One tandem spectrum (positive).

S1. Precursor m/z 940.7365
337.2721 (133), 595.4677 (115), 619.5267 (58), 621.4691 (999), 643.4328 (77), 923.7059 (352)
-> Tentative composition C61H98NO6+. This scan alone may not settle the call. Retention 25.6 min.

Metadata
Source: Homo sapiens
Preparation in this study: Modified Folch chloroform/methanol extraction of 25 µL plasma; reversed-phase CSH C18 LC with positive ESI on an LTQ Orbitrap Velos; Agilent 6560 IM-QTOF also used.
Sample metadata: extract: modified Folch chloroform/methanol; material: plasma; method: LC-MS positive mode, Orbitrap Velos, CSH column
Dataset: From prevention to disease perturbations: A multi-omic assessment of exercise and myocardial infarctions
